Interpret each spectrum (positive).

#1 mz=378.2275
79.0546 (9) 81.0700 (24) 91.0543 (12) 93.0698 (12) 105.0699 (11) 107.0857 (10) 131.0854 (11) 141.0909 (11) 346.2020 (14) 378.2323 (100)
Precursor loses CH4O to 346.2020. Candidate ion formulas, none certain: C21H32NO5+ (96% of fragment height). If C21H32NO5+: main product ions: 346.2020 C20H28NO4+, 141.0909 C8H13O2+, 131.0854 C10H11+, 107.0857 C8H11+, 105.0699 C8H9+, 93.0698 C7H9+, 91.0543 C7H7+, 81.0700 C6H9+, 79.0546 C6H7+. Retention time: 9.9 min.

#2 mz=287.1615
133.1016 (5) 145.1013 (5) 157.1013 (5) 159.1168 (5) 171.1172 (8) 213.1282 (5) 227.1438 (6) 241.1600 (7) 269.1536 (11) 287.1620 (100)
Ion formula C16H24NaO3+; adduct and structure open. This ion alone may not settle the call. Estimated probability 0.98. Retention time: 9.9 min.
Peak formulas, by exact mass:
- 133.1016 C10H13+
- 145.1013 C11H13+
- 157.1013 C12H13+
- 159.1168 C12H15+
- 171.1172 C13H15+
- 213.1282 C15H17O+ (CH7NaO2 lost)
- 227.1438 C16H19O+ (H5NaO2 lost)
- 287.1620 C16H24NaO3+ precursor

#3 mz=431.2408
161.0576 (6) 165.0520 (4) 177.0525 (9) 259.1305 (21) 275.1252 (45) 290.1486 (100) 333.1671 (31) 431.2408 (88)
Tentative composition C23H36NaO6+. This ion alone may not settle the call. Estimated probability 0.50. Retention time: 10.1 min.
Peak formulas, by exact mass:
- 161.0576 C8H10NaO2+
- 177.0525 C8H10NaO3+
- 259.1305 C14H20NaO3+
- 275.1252 C14H20NaO4+
- 290.1486 C15H23NaO4+•
- 333.1671 C17H26NaO5+ (C6H10O lost)
- 431.2408 C23H36NaO6+ precursor

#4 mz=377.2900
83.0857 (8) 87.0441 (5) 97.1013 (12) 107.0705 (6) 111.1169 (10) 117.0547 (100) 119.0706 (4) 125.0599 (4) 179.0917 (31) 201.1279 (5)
Candidate ion formulas, none certain: C20H41O6+ (97% of fragment height). Top candidate: [M+H]+ of C20H40O6. If C20H41O6+: fragment formulas: 201.1279 C14H17O+, 179.0917 C7H15O5+, 125.0599 C7H9O2+, 119.0706 C5H11O3+, 117.0547 C5H9O3+, 111.1169 C8H15+, 107.0705 C4H11O3+, 97.1013 C7H13+, 87.0441 C4H7O2+, 83.0857 C6H11+. Retention time: 10.3 min.

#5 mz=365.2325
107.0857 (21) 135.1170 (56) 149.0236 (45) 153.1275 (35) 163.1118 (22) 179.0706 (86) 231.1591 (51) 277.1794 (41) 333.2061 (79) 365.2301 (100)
Precursor loses CH4O to 333.2061. Candidate ion formulas, none certain: C21H33O5+ (100% of fragment height). If C21H33O5+: assigned ions: 333.2061 C20H29O4+, 277.1794 C17H25O3+, 231.1591 C12H23O4+, 179.0706 C10H11O3+, 163.1118 C11H15O+, 153.1275 C10H17O+, 149.0236 C8H5O3+, 135.1170 C10H15+, 107.0857 C8H11+. Retention time: 10.3 min.

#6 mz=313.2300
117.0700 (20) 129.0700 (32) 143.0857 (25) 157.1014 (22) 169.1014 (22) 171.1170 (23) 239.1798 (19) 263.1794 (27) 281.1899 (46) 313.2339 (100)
No confident match or formula. Retention time: 10.4 min.

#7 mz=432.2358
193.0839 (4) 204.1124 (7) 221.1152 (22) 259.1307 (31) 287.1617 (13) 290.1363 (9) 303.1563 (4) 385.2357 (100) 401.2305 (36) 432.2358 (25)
Tentative composition C22H35NNaO6+. Retention time: 10.4 min.

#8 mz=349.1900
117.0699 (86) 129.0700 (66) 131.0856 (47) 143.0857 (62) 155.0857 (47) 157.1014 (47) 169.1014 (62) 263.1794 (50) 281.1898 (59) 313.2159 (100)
Low-mass fragments fit 169.1014 C13H13+, 157.1014 C12H13+, 155.0857 C12H11+, 143.0857 C11H11+, 131.0856 C10H11+, 129.0700 C10H9+, 117.0699 C9H9+. Retention time: 10.4 min.

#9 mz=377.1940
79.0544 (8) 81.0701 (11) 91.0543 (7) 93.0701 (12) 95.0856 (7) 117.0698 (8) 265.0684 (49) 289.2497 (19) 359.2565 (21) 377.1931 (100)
C19H30NaO6+; most likely C19H30O6 as [M+Na]+. No structure assigned. Estimated probability 0.79. Retention time: 10.4 min.
Peak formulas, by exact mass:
- 79.0544 C6H7+
- 81.0701 C6H9+
- 91.0543 C7H7+
- 93.0701 C7H9+
- 95.0856 C7H11+
- 117.0698 C9H9+
- 265.0684 C11H14NaO6+
- 377.1931 C19H30NaO6+ precursor

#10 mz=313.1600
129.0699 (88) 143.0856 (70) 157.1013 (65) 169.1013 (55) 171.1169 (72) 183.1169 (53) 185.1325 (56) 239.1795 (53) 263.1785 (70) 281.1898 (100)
Low-mass fragments fit 169.1013 C13H13+, 143.0856 C11H11+, 129.0699 C10H9+. Retention time: 10.4 min.

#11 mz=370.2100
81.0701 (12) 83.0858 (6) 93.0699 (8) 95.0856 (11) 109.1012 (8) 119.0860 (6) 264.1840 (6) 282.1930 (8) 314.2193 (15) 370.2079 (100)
Low-mass fragments fit 119.0860 C9H11+, 109.1012 C8H13+, 95.0856 C7H11+, 93.0699 C7H9+, 83.0858 C6H11+, 81.0701 C6H9+. Retention time: 10.4 min.

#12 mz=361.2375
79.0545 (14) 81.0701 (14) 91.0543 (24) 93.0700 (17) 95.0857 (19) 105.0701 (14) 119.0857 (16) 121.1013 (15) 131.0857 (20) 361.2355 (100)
Candidate ion formulas, none certain: C22H33O4+ (96% of fragment height). If C22H33O4+: peaks explained: 131.0857 C10H11+, 121.1013 C9H13+, 119.0857 C9H11+, 105.0701 C8H9+, 95.0857 C7H11+, 93.0700 C7H9+, 91.0543 C7H7+, 81.0701 C6H9+, 79.0545 C6H7+. Retention time: 10.6 min.

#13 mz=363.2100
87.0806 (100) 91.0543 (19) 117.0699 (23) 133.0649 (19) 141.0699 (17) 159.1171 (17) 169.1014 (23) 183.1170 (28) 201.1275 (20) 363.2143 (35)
Low-mass fragments fit 169.1014 C13H13+, 159.1171 C12H15+, 141.0699 C11H9+, 117.0699 C9H9+, 91.0543 C7H7+, 87.0806 C5H11O+. Retention time: 10.7 min.

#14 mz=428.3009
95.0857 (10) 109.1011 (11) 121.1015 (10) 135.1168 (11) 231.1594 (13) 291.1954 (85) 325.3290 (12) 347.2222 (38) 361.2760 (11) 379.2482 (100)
Tentative composition C23H42NO6+. Estimated probability 0.84. Retention time: 10.8 min.
Peak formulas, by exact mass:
- 95.0857 C7H11+
- 109.1011 C8H13+
- 121.1015 C9H13+
- 135.1168 C10H15+
- 231.1594 C12H23O4+
- 347.2222 C21H31O4+ (C2H11NO2 lost)
- 379.2482 C22H35O5+ (CH7NO lost)

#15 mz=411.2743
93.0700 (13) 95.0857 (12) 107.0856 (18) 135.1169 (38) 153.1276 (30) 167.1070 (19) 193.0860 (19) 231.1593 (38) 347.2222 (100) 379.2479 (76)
Tentative composition C23H39O6+. This ion alone may not settle the call. Estimated probability 0.77. Retention time: 10.8 min.
Peak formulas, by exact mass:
- 93.0700 C7H9+
- 95.0857 C7H11+
- 107.0856 C8H11+
- 135.1169 C10H15+
- 153.1276 C10H17O+
- 167.1070 C10H15O2+
- 193.0860 C11H13O3+
- 231.1593 C12H23O4+
- 347.2222 C21H31O4+ (C2H8O2 lost)
- 379.2479 C22H35O5+ (CH4O lost)

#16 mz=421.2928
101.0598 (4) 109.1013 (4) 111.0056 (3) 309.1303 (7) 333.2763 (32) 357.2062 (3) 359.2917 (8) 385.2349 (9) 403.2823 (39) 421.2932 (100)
Tentative composition C23H42NaO5+. Estimated probability 0.60. Retention time: 10.9 min.
Peak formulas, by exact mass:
- 101.0598 C5H9O2+
- 109.1013 C8H13+
- 111.0056 C3H4NaO3+
- 333.2763 C20H38NaO2+ (C3H4O3 lost)
- 359.2917 C22H40NaO2+ (CH2O3 lost)
- 403.2823 C23H40NaO4+ (H2O lost)
- 421.2932 C23H42NaO5+ precursor

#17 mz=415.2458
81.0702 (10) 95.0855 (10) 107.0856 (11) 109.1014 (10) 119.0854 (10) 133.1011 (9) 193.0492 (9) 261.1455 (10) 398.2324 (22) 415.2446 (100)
Tentative composition C23H36NaO5+. Estimated probability 0.63. Retention time: 10.9 min.
Peak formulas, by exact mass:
- 81.0702 C6H9+
- 95.0855 C7H11+
- 107.0856 C8H11+
- 109.1014 C8H13+
- 119.0854 C9H11+
- 133.1011 C10H13+
- 193.0492 C10H9O4+
- 261.1455 C14H22NaO3+
- 415.2446 C23H36NaO5+ precursor

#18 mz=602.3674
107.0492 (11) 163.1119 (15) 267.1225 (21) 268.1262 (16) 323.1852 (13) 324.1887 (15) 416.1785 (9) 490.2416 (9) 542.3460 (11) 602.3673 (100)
Precursor loses C2H4O2 to 542.3460. Low-mass fragments fit 163.1119 C11H15O+, 107.0492 C7H7O+. Retention time: 11.0 min.

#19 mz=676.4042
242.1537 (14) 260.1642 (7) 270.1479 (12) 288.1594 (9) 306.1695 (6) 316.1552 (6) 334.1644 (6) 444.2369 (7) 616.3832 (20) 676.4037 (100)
Precursor loses C2H4O2 to 616.3832. Retention time: 11.1 min.

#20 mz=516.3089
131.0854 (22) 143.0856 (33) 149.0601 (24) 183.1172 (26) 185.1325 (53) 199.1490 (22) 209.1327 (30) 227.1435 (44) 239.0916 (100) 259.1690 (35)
Tentative composition C26H47NO7P+. Estimated probability 0.58. Retention time: 11.1 min.
Peak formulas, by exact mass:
- 131.0854 C10H11+
- 143.0856 C11H11+
- 149.0601 C9H9O2+
- 183.1172 C14H15+
- 185.1325 C14H17+
- 199.1490 C15H19+
- 209.1327 C16H17+
- 227.1435 C16H19O+
- 259.1690 C17H23O2+

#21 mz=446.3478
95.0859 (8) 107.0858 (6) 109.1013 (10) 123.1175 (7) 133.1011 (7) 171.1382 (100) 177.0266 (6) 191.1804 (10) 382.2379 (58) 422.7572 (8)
Tentative composition C24H48NO6+. Estimated probability 0.63. Retention time: 11.2 min.
Peak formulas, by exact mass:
- 95.0859 C7H11+
- 107.0858 C8H11+
- 109.1013 C8H13+
- 123.1175 C9H15+
- 133.1011 C10H13+
- 171.1382 C10H19O2+
- 191.1804 C14H23+

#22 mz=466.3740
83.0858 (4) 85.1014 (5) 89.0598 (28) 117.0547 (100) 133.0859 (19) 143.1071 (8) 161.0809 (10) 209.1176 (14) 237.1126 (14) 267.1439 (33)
[M+NH4]+ of C24H48O7; a weak lead is CCCCCCCCCCCCCOCCOCCOCCOCCOCC(=O)OC or something close to it. Class: Carboxylic acids and derivatives. Estimated probability 0.59. Retention time: 11.3 min.
Ranked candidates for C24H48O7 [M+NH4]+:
- 0.59 CCCCCCCCCCCCCOCCOCCOCCOCCOCC(=O)OC
- 0.41 not listed
Peak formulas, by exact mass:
- 83.0858 C6H11+
- 85.1014 C6H13+
- 117.0547 C5H9O3+
- 143.1071 C8H15O2+
- 161.0809 C7H13O4+
- 209.1176 C12H17O3+
- 267.1439 C11H23O7+

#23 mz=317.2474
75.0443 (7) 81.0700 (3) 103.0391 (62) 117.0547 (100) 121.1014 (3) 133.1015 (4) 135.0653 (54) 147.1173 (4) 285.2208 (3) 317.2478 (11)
Ion formula C21H33O2+; adduct and structure open. A better scan would help confirm this. Much of the strong signal is not assigned to this ion. Retention time: 11.3 min.

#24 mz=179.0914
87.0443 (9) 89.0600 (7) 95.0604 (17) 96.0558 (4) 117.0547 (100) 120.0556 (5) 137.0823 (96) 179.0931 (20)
C7H15O5+; most likely C7H14O5 as [M+H]+. No structure assigned. Retention time: 11.3 min.

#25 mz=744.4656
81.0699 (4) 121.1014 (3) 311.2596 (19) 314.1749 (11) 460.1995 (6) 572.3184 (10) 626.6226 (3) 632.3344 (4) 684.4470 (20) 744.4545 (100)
Precursor loses C2H4O2 to 684.4470. Low-mass fragments fit 121.1014 C9H13+, 81.0699 C6H9+. Retention time: 11.4 min.

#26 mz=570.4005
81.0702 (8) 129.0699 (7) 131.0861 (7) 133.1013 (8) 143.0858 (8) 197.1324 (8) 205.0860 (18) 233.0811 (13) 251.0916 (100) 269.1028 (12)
Low-mass fragments fit 143.0858 C11H11+, 133.1013 C10H13+, 131.0861 C10H11+, 129.0699 C10H9+, 81.0702 C6H9+. Retention time: 11.5 min.

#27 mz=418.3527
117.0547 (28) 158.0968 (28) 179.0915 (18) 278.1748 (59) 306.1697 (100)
Low-mass fragments fit 158.0968 C11H12N+, 117.0547 C5H9O3+. Retention time: 11.5 min.

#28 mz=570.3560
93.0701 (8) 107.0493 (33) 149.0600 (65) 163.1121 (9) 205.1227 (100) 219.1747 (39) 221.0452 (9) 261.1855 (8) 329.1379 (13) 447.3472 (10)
Candidate ion formulas, none certain: C30H53NO7P+ (100% of fragment height). Top candidate: [M+H]+ of C30H52NO7P. If C30H53NO7P+: fragments: 447.3472 C28H47O4+, 261.1855 C17H25O2+, 219.1747 C15H23O+, 205.1227 C13H17O2+, 163.1121 C11H15O+, 149.0600 C9H9O2+, 107.0493 C7H7O+, 93.0701 C7H9+. Retention time: 11.5 min.

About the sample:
Source: Pseudo-nitzschia delicatissima
Mass spectrometer: Q-Exactive
Study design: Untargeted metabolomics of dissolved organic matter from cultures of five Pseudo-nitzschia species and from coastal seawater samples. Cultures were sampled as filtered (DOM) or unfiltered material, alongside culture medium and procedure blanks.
Extract: filtered (DOM)
Material: culture dissolved organic matter
Data set: Pseudonitzschia Metabolomes
